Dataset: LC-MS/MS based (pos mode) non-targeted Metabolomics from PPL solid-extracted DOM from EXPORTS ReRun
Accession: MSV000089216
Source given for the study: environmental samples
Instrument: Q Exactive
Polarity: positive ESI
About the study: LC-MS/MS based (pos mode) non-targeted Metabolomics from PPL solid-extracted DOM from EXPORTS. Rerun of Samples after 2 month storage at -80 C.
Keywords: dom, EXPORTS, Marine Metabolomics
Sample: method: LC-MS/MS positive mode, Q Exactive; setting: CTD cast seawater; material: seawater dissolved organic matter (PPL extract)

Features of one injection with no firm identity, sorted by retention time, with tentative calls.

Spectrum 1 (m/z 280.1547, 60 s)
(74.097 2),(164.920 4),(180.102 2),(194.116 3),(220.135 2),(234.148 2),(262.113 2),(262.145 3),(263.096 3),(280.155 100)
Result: Tentative composition C15H22NO4+. Estimated probability 0.72.
Peak formulas, by exact mass: 280.155 precursor; 262.145 C15H20NO3+ (H2O lost); 220.135 C13H18NO2+ (C2H4O2 lost); 180.102 C10H14NO2+ (C5H8O2 lost); 74.097 C4H12N+

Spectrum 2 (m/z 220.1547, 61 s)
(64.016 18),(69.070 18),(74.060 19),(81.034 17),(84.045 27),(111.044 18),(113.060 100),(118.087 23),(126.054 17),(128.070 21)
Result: Tentative composition C10H22NO4+. This scan alone may not settle the call. Estimated probability 0.77.
Peak formulas, by exact mass: 118.087 C5H12NO2+ (C5H10O2 lost); 113.060 C6H9O2+ (C4H13NO2 lost); 111.044 C6H7O2+ (C4H15NO2 lost); 84.045 C4H6NO+ (C6H16O3 lost); 81.034 C5H5O+ (C5H17NO3 lost); 74.060 C3H8NO+ (C7H14O3 lost); 69.070 C5H9+ (C5H13NO4 lost)

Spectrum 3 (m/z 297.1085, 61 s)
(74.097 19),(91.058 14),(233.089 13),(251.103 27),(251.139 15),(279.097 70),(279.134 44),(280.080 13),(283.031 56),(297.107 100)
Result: The ion is C13H17N2O6+. This scan alone may not settle the call.

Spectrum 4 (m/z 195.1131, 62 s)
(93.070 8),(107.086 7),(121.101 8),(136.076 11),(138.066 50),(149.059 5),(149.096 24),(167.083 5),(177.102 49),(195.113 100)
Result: The ion is C10H15N2O2+. Estimated probability 0.96.
Peak formulas, by exact mass: 195.113 precursor; 177.102 C10H13N2O+ (H2O lost); 167.083 C8H11N2O2+ (C2H4 lost); 149.059 C9H9O2+ (CH6N2 lost); 136.076 C8H10NO+ (C2H5NO lost); 121.101 C9H13+ (CH2N2O2 lost); 107.086 C8H11+ (C2H4N2O2 lost); 93.070 C7H9+ (C3H6N2O2 lost)

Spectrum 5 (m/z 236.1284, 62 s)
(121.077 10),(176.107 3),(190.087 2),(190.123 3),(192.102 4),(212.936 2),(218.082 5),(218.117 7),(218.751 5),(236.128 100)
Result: Tentative composition C13H18NO3+.

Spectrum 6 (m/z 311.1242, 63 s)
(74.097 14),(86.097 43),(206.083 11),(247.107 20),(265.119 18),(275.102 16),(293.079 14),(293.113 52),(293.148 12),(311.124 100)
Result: The ion is C14H19N2O6+. This scan alone may not settle the call. Estimated probability 0.93.
Peak formulas, by exact mass: 311.124 precursor; 293.113 C14H17N2O5+ (H2O lost); 265.119 C13H17N2O4+ (CH2O2 lost); 86.097 C5H12N+; 74.097 C4H12N+

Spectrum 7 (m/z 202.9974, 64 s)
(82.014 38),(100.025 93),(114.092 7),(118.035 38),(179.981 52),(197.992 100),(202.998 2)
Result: Likely magnesium adduct ion: MgC4H7N2O4S+. Estimated probability 0.50.

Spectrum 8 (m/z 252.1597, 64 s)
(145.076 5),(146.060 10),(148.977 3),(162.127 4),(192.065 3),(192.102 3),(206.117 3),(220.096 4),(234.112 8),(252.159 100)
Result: Tentative composition C14H22NO3+. This scan alone may not settle the call.

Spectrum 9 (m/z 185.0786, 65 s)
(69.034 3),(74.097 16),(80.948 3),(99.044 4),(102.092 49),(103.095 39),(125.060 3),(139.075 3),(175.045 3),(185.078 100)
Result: Unknown.

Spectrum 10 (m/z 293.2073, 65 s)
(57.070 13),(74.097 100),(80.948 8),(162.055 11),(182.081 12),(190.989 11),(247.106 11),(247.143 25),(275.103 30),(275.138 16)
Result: Fragments with one fitting formula: 74.097 C4H12N+, 57.070 C4H9+.

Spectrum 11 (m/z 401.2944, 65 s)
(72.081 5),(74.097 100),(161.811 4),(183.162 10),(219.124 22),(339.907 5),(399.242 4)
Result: Tentative formulas, best first: C28H37N2+ (score 0.09, explains 46%). Fragments with one fitting formula: 74.097 C4H12N+.

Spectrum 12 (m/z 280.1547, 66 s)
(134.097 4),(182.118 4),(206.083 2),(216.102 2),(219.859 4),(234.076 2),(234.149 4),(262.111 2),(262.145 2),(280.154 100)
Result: Tentative composition C15H22NO4+. Estimated probability 0.75.
Peak formulas, by exact mass: 280.154 precursor; 262.145 C15H20NO3+ (H2O lost); 234.149 C14H20NO2+ (CH2O2 lost); 216.102 C13H14NO2+ (C2H8O2 lost); 206.083 C11H12NO3+ (C4H10O lost); 182.118 C10H16NO2+ (C5H6O2 lost); 134.097 C9H12N+ (C6H10O4 lost)

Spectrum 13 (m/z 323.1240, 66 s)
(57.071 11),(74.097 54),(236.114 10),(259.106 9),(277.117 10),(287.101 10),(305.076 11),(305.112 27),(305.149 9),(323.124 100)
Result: Tentative composition C15H19N2O6+.

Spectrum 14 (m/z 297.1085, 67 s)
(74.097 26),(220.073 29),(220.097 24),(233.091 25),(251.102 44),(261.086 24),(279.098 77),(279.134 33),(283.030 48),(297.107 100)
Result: Ion C13H17N2O6+, likely [M+H]+ of C13H16N2O6; structure open.

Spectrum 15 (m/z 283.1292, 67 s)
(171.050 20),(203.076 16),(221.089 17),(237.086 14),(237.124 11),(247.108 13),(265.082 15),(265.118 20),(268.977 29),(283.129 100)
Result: Tentative composition C13H19N2O5+. This scan alone may not settle the call.

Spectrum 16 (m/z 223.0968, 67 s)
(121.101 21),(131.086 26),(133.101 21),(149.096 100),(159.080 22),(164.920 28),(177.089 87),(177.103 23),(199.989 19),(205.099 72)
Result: Ion C12H15O4+, likely [M+H]+ of C12H14O4; structure open. Estimated probability 0.89.
Peak formulas, by exact mass: 159.080 C11H11O+ (CH2O2 + H2O lost); 149.096 C10H13O+ (C2H2O3 lost); 133.101 C10H13+ (C2H2O4 lost); 131.086 C10H11+ (C2H4O4 lost); 121.101 C9H13+ (C3H2O4 lost)

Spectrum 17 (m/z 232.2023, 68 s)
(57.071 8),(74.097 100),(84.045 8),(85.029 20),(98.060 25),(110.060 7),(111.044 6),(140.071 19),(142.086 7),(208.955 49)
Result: Fragments with one fitting formula: 74.097 C4H12N+, 57.071 C4H9+.

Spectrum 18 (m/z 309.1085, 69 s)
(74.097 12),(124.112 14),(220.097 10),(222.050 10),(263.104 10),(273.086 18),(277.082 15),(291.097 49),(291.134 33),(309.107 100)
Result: Mass differences fit CH4O to 277.082, CH2O2 to 263.104. Fragments with one fitting formula: 124.112 C8H14N+, 74.097 C4H12N+.

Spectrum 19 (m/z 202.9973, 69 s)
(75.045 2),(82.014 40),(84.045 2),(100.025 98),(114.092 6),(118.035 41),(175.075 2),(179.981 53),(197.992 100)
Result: Likely magnesium adduct ion: MgC4H7N2O4S+. Estimated probability 0.50.

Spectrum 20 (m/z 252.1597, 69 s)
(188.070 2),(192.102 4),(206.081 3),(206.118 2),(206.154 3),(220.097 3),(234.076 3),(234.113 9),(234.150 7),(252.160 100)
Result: Tentative composition C14H22NO3+. Estimated probability 0.79.
Peak formulas, by exact mass: 252.160 precursor; 234.150 C14H20NO2+ (H2O lost); 206.154 C13H20NO+ (CH2O2 lost); 206.118 C12H16NO2+ (C2H6O lost); 192.102 C11H14NO2+ (C3H8O lost)

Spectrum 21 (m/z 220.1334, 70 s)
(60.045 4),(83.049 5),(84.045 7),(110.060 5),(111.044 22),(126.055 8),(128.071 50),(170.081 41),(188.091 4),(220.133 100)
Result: Ion C13H18NO2+, likely [M+H]+ of C13H17NO2; structure open. Estimated probability 0.79.
Peak formulas, by exact mass: 220.133 precursor; 128.071 C6H10NO2+ (C7H8 lost); 126.055 C6H8NO2+ (C7H10 lost); 111.044 C6H7O2+ (C7H11N lost); 110.060 C6H8NO+ (C7H10O lost); 84.045 C4H6NO+ (C9H12O lost); 83.049 C5H7O+ (C8H11NO lost); 60.045 C2H6NO+ (C11H12O lost)

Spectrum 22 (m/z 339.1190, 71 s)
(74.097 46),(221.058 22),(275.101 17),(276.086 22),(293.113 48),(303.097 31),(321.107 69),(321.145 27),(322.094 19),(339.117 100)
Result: Mass differences fit NH3 to 322.094, CH2O2 to 293.113.

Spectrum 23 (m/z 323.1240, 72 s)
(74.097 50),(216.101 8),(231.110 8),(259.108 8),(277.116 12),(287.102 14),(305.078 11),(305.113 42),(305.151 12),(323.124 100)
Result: The ion is C15H19N2O6+.

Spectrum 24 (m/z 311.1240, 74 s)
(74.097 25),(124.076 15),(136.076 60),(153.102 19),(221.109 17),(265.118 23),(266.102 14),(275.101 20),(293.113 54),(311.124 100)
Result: Ion C14H19N2O6+, likely [M+H]+ of C14H18N2O6; structure open.

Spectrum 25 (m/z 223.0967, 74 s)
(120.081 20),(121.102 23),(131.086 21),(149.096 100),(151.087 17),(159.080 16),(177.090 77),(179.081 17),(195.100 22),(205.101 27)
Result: Mass differences fit CH2O2 + H2O to 159.080, C2H2O3 to 149.096. Fragments with one fitting formula: 159.080 C11H11O+, 151.087 C8H11N2O+, 149.096 C10H13O+, 131.086 C10H11+, 121.102 C9H13+, 120.081 C8H10N+. Often a marker: 120.081 (phenylalanine immonium); isomers are possible.

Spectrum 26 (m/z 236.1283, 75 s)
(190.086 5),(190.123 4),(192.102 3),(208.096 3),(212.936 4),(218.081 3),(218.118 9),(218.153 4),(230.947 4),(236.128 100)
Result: Ion C13H18NO3+, likely [M+H]+ of C13H17NO3; structure open.

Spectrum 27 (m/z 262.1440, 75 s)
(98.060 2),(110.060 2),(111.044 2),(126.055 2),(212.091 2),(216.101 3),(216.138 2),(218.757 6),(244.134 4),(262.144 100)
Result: Tentative composition C15H20NO3+. Estimated probability 0.74.
Peak formulas, by exact mass: 262.144 precursor; 244.134 C15H18NO2+ (H2O lost); 126.055 C6H8NO2+ (C9H12O lost); 111.044 C6H7O2+ (C9H13NO lost); 110.060 C6H8NO+ (C9H12O2 lost); 98.060 C5H8NO+ (C10H12O2 lost)

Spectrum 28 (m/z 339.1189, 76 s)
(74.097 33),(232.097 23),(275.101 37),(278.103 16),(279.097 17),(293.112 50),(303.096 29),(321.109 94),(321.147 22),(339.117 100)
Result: Mass differences fit H2O to 321.109. Fragments with one fitting formula: 74.097 C4H12N+.

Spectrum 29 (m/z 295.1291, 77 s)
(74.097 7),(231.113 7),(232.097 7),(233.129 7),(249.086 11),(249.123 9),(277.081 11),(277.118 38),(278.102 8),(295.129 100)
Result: The ion is C14H19N2O5+.

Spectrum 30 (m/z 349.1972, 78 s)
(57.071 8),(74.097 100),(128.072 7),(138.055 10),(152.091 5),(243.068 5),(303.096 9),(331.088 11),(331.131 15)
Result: Tentative formulas, best first: C15H29N2O7+ (score 0.25, explains 39%). Fragments with one fitting formula: 138.055 C7H8NO2+, 74.097 C4H12N+.

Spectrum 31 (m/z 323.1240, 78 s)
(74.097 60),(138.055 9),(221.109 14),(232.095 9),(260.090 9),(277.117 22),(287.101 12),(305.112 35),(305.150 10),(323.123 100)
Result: Fragments with one fitting formula: 74.097 C4H12N+.

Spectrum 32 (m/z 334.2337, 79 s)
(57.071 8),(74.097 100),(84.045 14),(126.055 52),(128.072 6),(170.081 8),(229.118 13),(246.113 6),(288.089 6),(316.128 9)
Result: Tentative composition C15H32N3O5+. This ion alone may not settle the call. Estimated probability 0.79.
Peak formulas, by exact mass: 170.081 C8H12NO3+ (C7H20N2O2 lost); 128.072 C6H10NO2+; 126.055 C6H8NO2+; 84.045 C4H6NO+; 74.097 C4H12N+; 57.071 C4H9+

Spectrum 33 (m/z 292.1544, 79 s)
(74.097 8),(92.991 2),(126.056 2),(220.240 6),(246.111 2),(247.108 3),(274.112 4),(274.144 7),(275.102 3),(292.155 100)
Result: The ion is C16H22NO4+.

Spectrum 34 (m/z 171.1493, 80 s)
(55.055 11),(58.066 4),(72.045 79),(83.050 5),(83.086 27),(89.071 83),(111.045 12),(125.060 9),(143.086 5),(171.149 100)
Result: [M+H]+ of C9H18N2O; best candidate, uncertain: 3-Cyclohexyl-1,1-dimethylurea, CN(C)C(=O)NC1CCCCC1. Estimated probability 0.54.
Ranked candidates for C9H18N2O [M+H]+: 0.54 3-Cyclohexyl-1,1-dimethylurea, CN(C)C(=O)NC1CCCCC1; 0.46 not listed
Peak formulas, by exact mass: 171.149 precursor; 89.071 C3H9N2O+ (C6H10 lost); 83.086 C6H11+ (C3H8N2O lost); 83.050 C5H7O+ (C4H12N2 lost); 72.045 C3H6NO+ (C6H13N lost); 58.066 C3H8N+ (C6H11NO lost); 55.055 C4H7+ (C5H12N2O lost)
